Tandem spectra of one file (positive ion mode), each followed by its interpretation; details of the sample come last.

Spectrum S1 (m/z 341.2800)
m/z 71.0857 intensiteit 85 "C5H11+"; m/z 81.0700 intensiteit 112 "C6H9+"; m/z 93.0697 intensiteit 74 "C7H9+"; m/z 95.0854 intensiteit 106 "C7H11+"; m/z 107.0853 intensiteit 67 "C8H11+";
m/z 140.1070 intensiteit 59 "C8H14NO+"; m/z 141.1271 intensiteit 134 "C9H17O+"; m/z 183.1382 intensiteit 108 "C11H19O2+"; m/z 185.1285 intensiteit 120 "C9H17N2O2+"; m/z 341.2804 intensiteit 999 "precursor"
Tentative composition C19H37N2O3+. This scan alone may not settle the call. Estimated probability 0.85. Elutes at 288 s.

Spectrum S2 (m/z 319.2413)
m/z 81.0700 intensiteit 69 "C6H9+"; m/z 157.1012 intensiteit 61 "C12H13+"; m/z 159.1168 intensiteit 119 "C12H15+"; m/z 185.1324 intensiteit 75 "C14H17+"; m/z 209.1324 intensiteit 158 "C16H17+";
m/z 211.1480 intensiteit 85 "C16H19+"; m/z 223.1482 intensiteit 187 "C17H19+ (C7H12 lost)"; m/z 237.1640 intensiteit 71 "C18H21+ (C6H10 lost)"; m/z 263.1793 intensiteit 125 "C20H23+ (C4H8 lost)"; m/z 319.2420 intensiteit 999 "precursor"
Tentative composition C24H31+. Estimated probability 0.77. Elutes at 281 s.

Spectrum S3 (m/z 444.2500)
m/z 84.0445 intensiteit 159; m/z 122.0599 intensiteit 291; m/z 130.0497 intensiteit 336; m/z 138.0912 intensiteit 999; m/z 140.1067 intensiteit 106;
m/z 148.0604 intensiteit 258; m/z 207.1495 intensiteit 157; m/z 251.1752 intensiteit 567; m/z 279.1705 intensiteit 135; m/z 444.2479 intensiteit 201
Tentative formulas, best first: C24H34N3O5+ (score 0.16, explains 97%). By mass alone: 130.0497 C5H8NO3+, 84.0445 C4H6NO+. Commonly read as 84.0445 (glutamate or glutamine fragment), though other structures fit. Elutes at 282 s.

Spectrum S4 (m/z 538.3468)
m/z 86.0964 intensiteit 42 "C5H12N+"; m/z 104.1070 intensiteit 999 "C5H14NO+"; m/z 125.0000 intensiteit 81 "C2H6O4P+"; m/z 184.0734 intensiteit 60 "C5H15NO4P+"; m/z 258.1096 intensiteit 197 "C8H21NO6P+";
m/z 538.3419 intensiteit 102
A weak lead: LPC 18:1;O, C26H52NO8P, [M+H]+. Estimated probability 0.63. Elutes at 289 s.

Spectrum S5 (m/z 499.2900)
m/z 81.0700 intensiteit 53 "C6H9+"; m/z 95.0856 intensiteit 131 "C7H11+"; m/z 107.0854 intensiteit 45 "C8H11+"; m/z 109.1009 intensiteit 45 "C8H13+"; m/z 133.1015 intensiteit 48 "C10H13+";
m/z 145.1015 intensiteit 43 "C11H13+"; m/z 159.1165 intensiteit 57 "C12H15+"; m/z 161.1330 intensiteit 42 "C12H17+"; m/z 439.2683 intensiteit 54 "C24H39O7+ (C2H4O2 lost)"; m/z 499.2872 intensiteit 999 "precursor"
Tentative composition C26H43O9+. Estimated probability 0.77. Elutes at 288 s.
Candidates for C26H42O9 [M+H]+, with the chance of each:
  11% CC1(C(O)CO)C=C2CCC3C(C)(COC4OC(CO)C(O)C(O)C4O)CC(=O)CC3(C)C2CC1
  4% CC1(C(O)COC2OC(CO)C(O)C(O)C2O)C=C2CCC3C(C)(C)C(O)C(=O)CC3(C)C2CC1
  4% C=CC1(C)CCC2=C(CC(O)C3C2(C)CC(O)C(O)C3(C)COC2OC(CO)C(O)C(O)C2O)C1
  81% other

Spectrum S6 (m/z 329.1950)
m/z 67.0546 intensiteit 192 "C5H7+"; m/z 81.0701 intensiteit 211 "C6H9+"; m/z 83.0857 intensiteit 208 "C6H11+"; m/z 95.0855 intensiteit 999 "C7H11+"; m/z 97.1011 intensiteit 477 "C7H13+";
m/z 107.0853 intensiteit 200 "C8H11+"; m/z 123.0805 intensiteit 185 "C8H11O+"; m/z 125.0960 intensiteit 658 "C8H13O+"; m/z 141.0906 intensiteit 209 "C8H13O2+"; m/z 189.1122 intensiteit 641 "C9H17O4+"
Likely formula C17H28O6 ([M+H]+, ion C17H29O6+). Estimated probability 0.79. Elutes at 288 s.

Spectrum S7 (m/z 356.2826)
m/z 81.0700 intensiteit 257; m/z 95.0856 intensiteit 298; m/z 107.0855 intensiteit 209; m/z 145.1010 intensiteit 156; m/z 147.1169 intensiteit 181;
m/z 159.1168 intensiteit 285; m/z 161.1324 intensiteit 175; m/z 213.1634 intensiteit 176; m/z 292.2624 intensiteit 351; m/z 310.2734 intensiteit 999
By mass alone: 147.1169 C11H15+, 145.1010 C11H13+, 107.0855 C8H11+, 95.0856 C7H11+, 81.0700 C6H9+. Elutes at 287 s.

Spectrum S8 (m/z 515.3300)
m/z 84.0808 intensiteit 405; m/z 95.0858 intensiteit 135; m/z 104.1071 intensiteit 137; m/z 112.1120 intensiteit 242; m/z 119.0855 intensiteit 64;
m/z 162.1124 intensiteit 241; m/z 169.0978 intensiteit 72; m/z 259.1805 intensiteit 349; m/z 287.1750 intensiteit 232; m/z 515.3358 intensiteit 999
Tentative formulas, best first: C30H47N2O3S+ (score 0.28, explains 90%). By mass alone: 119.0855 C9H11+, 112.1120 C7H14N+, 104.1071 C5H14NO+, 95.0858 C7H11+, 84.0808 C5H10N+. Commonly read as 104.1071 (choline), 84.0808 (lysine or pipecolate immonium), though other structures fit. Elutes at 281 s.

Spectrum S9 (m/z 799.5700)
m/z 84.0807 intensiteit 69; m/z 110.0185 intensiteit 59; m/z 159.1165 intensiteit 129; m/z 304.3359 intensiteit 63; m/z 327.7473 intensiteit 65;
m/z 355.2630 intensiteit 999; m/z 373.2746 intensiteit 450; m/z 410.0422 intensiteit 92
By mass alone: 159.1165 C12H15+, 84.0807 C5H10N+. Elutes at 283 s.

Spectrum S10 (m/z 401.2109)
m/z 81.0701 intensiteit 403 "C6H9+"; m/z 86.0600 intensiteit 413 "C4H8NO+"; m/z 95.0854 intensiteit 382 "C7H11+"; m/z 104.0708 intensiteit 362 "C4H10NO2+"; m/z 155.1433 intensiteit 330 "C10H19O+";
m/z 179.0486 intensiteit 331; m/z 222.1850 intensiteit 999 "C14H24NO+"; m/z 280.1732 intensiteit 338 "C16H26NOS+"; m/z 308.1670 intensiteit 894 "C17H26NO2S+ (C2H7NO3 lost)"; m/z 319.2249 intensiteit 335
Likely formula C19H32N2O5S ([M+H]+, ion C19H33N2O5S+). Likely class: Carboxylic acids and derivatives. Estimated probability 0.74. Elutes at 287 s.

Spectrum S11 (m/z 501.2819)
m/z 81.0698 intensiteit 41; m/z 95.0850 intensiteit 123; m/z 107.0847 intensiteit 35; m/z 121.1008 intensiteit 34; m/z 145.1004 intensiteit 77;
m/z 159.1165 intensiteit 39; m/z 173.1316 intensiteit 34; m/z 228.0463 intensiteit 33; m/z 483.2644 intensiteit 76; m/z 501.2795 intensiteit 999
By mass alone: 173.1316 C13H17+, 159.1165 C12H15+, 145.1004 C11H13+, 121.1008 C9H13+, 107.0847 C8H11+, 95.0850 C7H11+, 81.0698 C6H9+. Elutes at 282 s.

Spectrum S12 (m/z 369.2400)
m/z 81.0701 intensiteit 254 "C6H9+"; m/z 105.0699 intensiteit 264 "C8H9+"; m/z 133.1010 intensiteit 251 "C10H13+"; m/z 147.1166 intensiteit 251 "C11H15+"; m/z 157.1015 intensiteit 245 "C12H13+";
m/z 159.1171 intensiteit 322 "C12H15+"; m/z 198.1491 intensiteit 232; m/z 333.2211 intensiteit 238; m/z 351.2334 intensiteit 587; m/z 369.2409 intensiteit 999 "precursor"
Tentative composition C22H34NaO3+. Estimated probability 0.83. Elutes at 291 s.

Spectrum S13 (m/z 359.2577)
m/z 81.0701 intensiteit 205 "C6H9+"; m/z 95.0854 intensiteit 298 "C7H11+"; m/z 107.0855 intensiteit 293 "C8H11+"; m/z 133.1010 intensiteit 197 "C10H13+"; m/z 317.1787 intensiteit 424;
m/z 318.1813 intensiteit 289; m/z 335.1889 intensiteit 999; m/z 336.1933 intensiteit 441; m/z 341.2467 intensiteit 369 "C23H33O2+ (H2O lost)"; m/z 359.2605 intensiteit 406 "precursor"
Ion formula C23H35O3+; adduct and structure open. Estimated probability 0.99. Elutes at 290 s.
Candidates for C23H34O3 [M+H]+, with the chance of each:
  8% CC12CCC(O)CC1CCC1C2CCC23CC4COC4C(=O)C2CCC13
  6% CC12CCC(O)CC1CCC1C2CCC2(C)C(C3=CC(=O)OC3)CCC12
  3% C=C1CC2(CCC3(C)C(CCC4C5CCC(O)C5(C)CCC43)C2)OC1=O
  83% other

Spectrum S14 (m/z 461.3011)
m/z 69.0702 intensiteit 230 "C5H9+"; m/z 84.0809 intensiteit 919 "C5H10N+"; m/z 130.0862 intensiteit 426 "C6H12NO2+"; m/z 274.1433 intensiteit 781 "C16H20NO3+"; m/z 337.1753 intensiteit 999 "C17H25N2O5+";
m/z 375.2288 intensiteit 263 "C21H31N2O4+ (C5H10O lost)"; m/z 393.2377 intensiteit 447 "C21H33N2O5+ (C5H8 lost)"; m/z 405.2400 intensiteit 251 "C22H33N2O5+ (C4H8 lost)"; m/z 443.2866 intensiteit 190; m/z 461.3020 intensiteit 251 "precursor"
Likely formula C26H40N2O5 ([M+H]+, ion C26H41N2O5+). Estimated probability 0.88. Elutes at 282 s.

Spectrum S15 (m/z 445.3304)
m/z 81.0702 intensiteit 472 "C6H9+"; m/z 95.0854 intensiteit 495 "C7H11+"; m/z 97.0649 intensiteit 999 "C6H9O+"; m/z 107.0856 intensiteit 452 "C8H11+"; m/z 159.1165 intensiteit 669 "C12H15+";
m/z 161.1325 intensiteit 462 "C12H17+"; m/z 173.1324 intensiteit 551 "C13H17+"; m/z 269.1900 intensiteit 431 "C19H25O+"; m/z 369.2776 intensiteit 543 "C25H37O2+ (C3H8O2 lost)"; m/z 427.3250 intensiteit 740
Likely formula C28H44O4 ([M+H]+, ion C28H45O4+). Estimated probability 0.73. Elutes at 292 s.

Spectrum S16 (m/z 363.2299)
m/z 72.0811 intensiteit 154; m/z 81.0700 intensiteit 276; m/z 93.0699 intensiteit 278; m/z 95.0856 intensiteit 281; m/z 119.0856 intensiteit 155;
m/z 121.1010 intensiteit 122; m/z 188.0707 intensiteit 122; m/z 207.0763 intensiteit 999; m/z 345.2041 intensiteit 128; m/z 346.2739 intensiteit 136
By mass alone: 121.1010 C9H13+, 119.0856 C9H11+, 95.0856 C7H11+, 93.0699 C7H9+, 81.0700 C6H9+, 72.0811 C4H10N+. Elutes at 287 s.

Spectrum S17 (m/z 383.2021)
m/z 95.0856 intensiteit 65 "C7H11+"; m/z 109.1017 intensiteit 58 "C8H13+"; m/z 222.1853 intensiteit 999 "C14H24NO+"; m/z 223.1892 intensiteit 61; m/z 262.1804 intensiteit 178 "C16H24NO2+";
m/z 280.1730 intensiteit 277 "C16H26NOS+"; m/z 308.1670 intensiteit 425 "C17H26NO2S+ (C2H5NO2 lost)"; m/z 383.1985 intensiteit 104 "precursor"
Tentative composition C19H31N2O4S+. Estimated probability 0.66. Elutes at 286 s.

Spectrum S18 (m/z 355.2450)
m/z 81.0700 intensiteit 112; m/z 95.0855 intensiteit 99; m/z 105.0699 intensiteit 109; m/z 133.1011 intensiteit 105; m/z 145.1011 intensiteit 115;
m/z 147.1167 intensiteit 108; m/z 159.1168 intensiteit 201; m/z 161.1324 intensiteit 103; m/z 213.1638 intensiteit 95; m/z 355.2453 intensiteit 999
Tentative formulas, best first: C24H35S+ (score 0.08, explains 96%). By mass alone: 161.1324 C12H17+, 159.1168 C12H15+, 147.1167 C11H15+, 145.1011 C11H13+, 133.1011 C10H13+, 105.0699 C8H9+, 95.0855 C7H11+, 81.0700 C6H9+. Elutes at 279 s.

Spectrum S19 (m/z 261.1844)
m/z 93.0699 intensiteit 690 "C7H9+"; m/z 95.0855 intensiteit 491 "C7H11+"; m/z 107.0856 intensiteit 452 "C8H11+"; m/z 121.1012 intensiteit 509 "C9H13+"; m/z 131.0855 intensiteit 547 "C10H11+";
m/z 133.1010 intensiteit 405 "C10H13+"; m/z 135.1169 intensiteit 442 "C10H15+"; m/z 145.1013 intensiteit 528 "C11H13+"; m/z 243.2105 intensiteit 999; m/z 261.1848 intensiteit 924 "precursor"
Ion formula C17H25O2+; adduct and structure open. Estimated probability 1.00. Elutes at 285 s.

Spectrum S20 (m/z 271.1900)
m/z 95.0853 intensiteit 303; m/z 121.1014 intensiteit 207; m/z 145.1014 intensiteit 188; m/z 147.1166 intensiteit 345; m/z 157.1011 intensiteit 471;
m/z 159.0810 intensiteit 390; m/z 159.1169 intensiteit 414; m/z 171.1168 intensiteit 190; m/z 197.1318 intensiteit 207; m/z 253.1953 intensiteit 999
By mass alone: 121.1014 C9H13+, 95.0853 C7H11+. Elutes at 280 s.

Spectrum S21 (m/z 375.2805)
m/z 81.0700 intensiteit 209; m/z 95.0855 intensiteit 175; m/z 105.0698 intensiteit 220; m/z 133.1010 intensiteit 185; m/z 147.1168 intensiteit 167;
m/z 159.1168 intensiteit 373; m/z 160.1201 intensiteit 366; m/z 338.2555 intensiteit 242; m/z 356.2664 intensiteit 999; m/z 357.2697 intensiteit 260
By mass alone: 159.1168 C12H15+, 147.1168 C11H15+, 133.1010 C10H13+, 105.0698 C8H9+, 95.0855 C7H11+, 81.0700 C6H9+. Elutes at 280 s.

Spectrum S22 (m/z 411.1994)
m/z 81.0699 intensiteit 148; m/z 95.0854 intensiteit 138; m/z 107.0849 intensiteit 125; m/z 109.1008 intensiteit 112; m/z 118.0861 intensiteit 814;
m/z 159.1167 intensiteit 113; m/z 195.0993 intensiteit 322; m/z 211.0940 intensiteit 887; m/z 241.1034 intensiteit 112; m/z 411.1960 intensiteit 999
By mass alone: 159.1167 C12H15+, 118.0861 C5H12NO2+, 109.1008 C8H13+, 107.0849 C8H11+, 95.0854 C7H11+, 81.0699 C6H9+. Elutes at 279 s.

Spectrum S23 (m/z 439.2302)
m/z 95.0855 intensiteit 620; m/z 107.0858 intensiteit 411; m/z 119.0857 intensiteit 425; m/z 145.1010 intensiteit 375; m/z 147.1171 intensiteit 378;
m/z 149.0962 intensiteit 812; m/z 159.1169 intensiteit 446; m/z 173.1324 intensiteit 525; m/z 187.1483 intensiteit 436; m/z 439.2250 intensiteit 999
By mass alone: 173.1324 C13H17+, 159.1169 C12H15+, 149.0962 C10H13O+, 147.1171 C11H15+, 145.1010 C11H13+, 119.0857 C9H11+, 107.0858 C8H11+, 95.0855 C7H11+. Elutes at 292 s.

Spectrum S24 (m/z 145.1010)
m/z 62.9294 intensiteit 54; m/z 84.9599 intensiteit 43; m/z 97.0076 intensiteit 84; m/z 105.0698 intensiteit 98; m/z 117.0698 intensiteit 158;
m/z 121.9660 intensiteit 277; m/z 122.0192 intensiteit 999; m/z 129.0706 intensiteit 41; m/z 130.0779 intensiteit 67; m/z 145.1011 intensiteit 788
Ion formula C11H13+; adduct and structure open. This scan alone may not settle the call. Some main peaks are unassigned, so the spectrum may be mixed. Elutes at 288 s.

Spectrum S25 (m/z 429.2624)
m/z 95.0853 intensiteit 87 "C7H11+"; m/z 109.1007 intensiteit 94 "C8H13+"; m/z 121.1008 intensiteit 97 "C9H13+"; m/z 133.1007 intensiteit 93 "C10H13+"; m/z 173.1316 intensiteit 91 "C13H17+";
m/z 228.0478 intensiteit 323; m/z 256.0414 intensiteit 101; m/z 274.0520 intensiteit 114; m/z 327.1161 intensiteit 230; m/z 429.2592 intensiteit 999 "precursor"
Tentative composition C24H38NaO5+. Estimated probability 0.62. Elutes at 285 s.

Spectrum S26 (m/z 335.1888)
m/z 56.9651 intensiteit 47; m/z 95.0852 intensiteit 47 "C7H11+"; m/z 109.1012 intensiteit 26 "C8H13+"; m/z 147.1162 intensiteit 20 "C11H15+"; m/z 187.1121 intensiteit 23 "C13H15O+";
m/z 317.1788 intensiteit 423 "C19H26ClN2+ (H2O lost)"; m/z 317.2152 intensiteit 47; m/z 318.1815 intensiteit 47; m/z 333.1733 intensiteit 21; m/z 335.1885 intensiteit 999 "precursor"
Tentative composition C19H28ClN2O+. This scan alone may not settle the call. Estimated probability 0.82. Elutes at 285 s.

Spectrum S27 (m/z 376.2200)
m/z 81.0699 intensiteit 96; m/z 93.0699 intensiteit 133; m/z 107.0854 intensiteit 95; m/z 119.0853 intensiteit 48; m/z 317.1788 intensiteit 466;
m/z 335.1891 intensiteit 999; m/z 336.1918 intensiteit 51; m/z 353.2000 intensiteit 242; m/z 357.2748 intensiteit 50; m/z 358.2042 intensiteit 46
By mass alone: 107.0854 C8H11+, 93.0699 C7H9+, 81.0699 C6H9+. Elutes at 286 s.

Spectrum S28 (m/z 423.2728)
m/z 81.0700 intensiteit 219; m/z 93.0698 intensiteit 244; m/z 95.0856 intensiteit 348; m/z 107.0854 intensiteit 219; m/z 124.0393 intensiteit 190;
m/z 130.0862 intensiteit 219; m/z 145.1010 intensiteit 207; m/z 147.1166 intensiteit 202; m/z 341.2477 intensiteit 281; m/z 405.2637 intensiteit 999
Tentative formulas, best first: C25H35N4O2+ (score 0.13, explains 100%). Mass differences fit H2O to 405.2637. By mass alone: 147.1166 C11H15+, 145.1010 C11H13+, 130.0862 C6H12NO2+, 124.0393 C6H6NO2+, 107.0854 C8H11+, 95.0856 C7H11+, 93.0698 C7H9+, 81.0700 C6H9+. Elutes at 293 s.

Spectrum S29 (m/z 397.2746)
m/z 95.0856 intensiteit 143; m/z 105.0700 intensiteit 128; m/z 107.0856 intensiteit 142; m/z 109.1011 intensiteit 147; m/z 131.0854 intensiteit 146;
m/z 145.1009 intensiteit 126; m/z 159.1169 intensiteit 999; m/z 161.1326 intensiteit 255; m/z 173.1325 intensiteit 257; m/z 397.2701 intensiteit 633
Tentative formulas, best first: C26H37O3+ (score 0.57, explains 93%). Assuming C26H37O3+: fragments: 173.1325 C13H17+, 161.1326 C12H17+, 159.1169 C12H15+, 145.1009 C11H13+, 131.0854 C10H11+, 109.1011 C8H13+, 107.0856 C8H11+, 105.0700 C8H9+, 95.0856 C7H11+. Elutes at 289 s.

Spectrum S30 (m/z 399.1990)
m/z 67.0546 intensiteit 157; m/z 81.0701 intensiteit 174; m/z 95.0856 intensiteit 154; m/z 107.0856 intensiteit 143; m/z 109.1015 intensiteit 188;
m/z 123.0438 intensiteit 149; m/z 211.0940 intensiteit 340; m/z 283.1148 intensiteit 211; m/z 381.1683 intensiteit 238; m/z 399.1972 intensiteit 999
By mass alone: 109.1015 C8H13+, 107.0856 C8H11+, 95.0856 C7H11+, 81.0701 C6H9+, 67.0546 C5H7+. Elutes at 281 s.

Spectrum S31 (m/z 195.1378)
m/z 57.0704 intensiteit 559 "C4H9+"; m/z 72.9374 intensiteit 227; m/z 95.0855 intensiteit 358 "C7H11+"; m/z 109.1012 intensiteit 759 "C8H13+ (C4H6O2 lost)"; m/z 111.0804 intensiteit 429 "C7H11O+ (C5H8O lost)";
m/z 113.9636 intensiteit 999; m/z 131.9742 intensiteit 454; m/z 135.0440 intensiteit 327; m/z 149.1325 intensiteit 429 "C11H17+ (CH2O2 lost)"; m/z 167.1430 intensiteit 335 "C11H19O+ (CO lost)"
Likely formula C12H18O2 ([M+H]+, ion C12H19O2+). Estimated probability 0.73. Elutes at 287 s.

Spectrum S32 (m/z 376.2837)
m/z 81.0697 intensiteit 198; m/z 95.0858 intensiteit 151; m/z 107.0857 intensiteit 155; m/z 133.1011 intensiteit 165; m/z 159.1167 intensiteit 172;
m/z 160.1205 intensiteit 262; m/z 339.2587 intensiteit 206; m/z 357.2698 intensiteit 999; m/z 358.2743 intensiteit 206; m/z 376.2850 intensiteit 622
Tentative composition C23H38NO3+. Elutes at 283 s.

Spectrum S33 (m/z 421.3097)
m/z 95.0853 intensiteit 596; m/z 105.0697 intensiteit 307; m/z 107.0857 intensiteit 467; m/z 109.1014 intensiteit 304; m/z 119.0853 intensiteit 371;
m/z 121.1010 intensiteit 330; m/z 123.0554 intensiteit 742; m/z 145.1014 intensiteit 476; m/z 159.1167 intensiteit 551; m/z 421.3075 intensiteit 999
By mass alone: 159.1167 C12H15+, 145.1014 C11H13+, 123.0554 C6H7N2O+, 121.1010 C9H13+, 119.0853 C9H11+, 109.1014 C8H13+, 107.0857 C8H11+, 105.0697 C8H9+, 95.0853 C7H11+. Elutes at 284 s.

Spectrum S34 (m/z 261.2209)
m/z 81.0701 intensiteit 400 "C6H9+"; m/z 93.0699 intensiteit 340 "C7H9+"; m/z 95.0854 intensiteit 339 "C7H11+"; m/z 121.1010 intensiteit 488 "C9H13+"; m/z 133.1011 intensiteit 263 "C10H13+";
m/z 135.1166 intensiteit 344 "C10H15+"; m/z 145.1012 intensiteit 285 "C11H13+"; m/z 147.1169 intensiteit 294 "C11H15+"; m/z 243.2105 intensiteit 659 "C18H27+ (H2O lost)"; m/z 261.2209 intensiteit 999 "precursor"
A weak lead: FA 18:3, C18H30O2, [M+H-H2O]+. Estimated probability 0.54. Elutes at 292 s.

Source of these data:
Source: Mus musculus
MS platform: Q Exactive
Sample metadata: extract: methanol-water (1:1); sleep: ad libitum; latitude and longitude as deposited: 42.06 N, 87.67 W; material: stool; method: C18 reverse phase, positive mode, Q Exactive; time: post stress; strain: C57BL/6N; treatment: MV
Title: ONR Primary - Stool
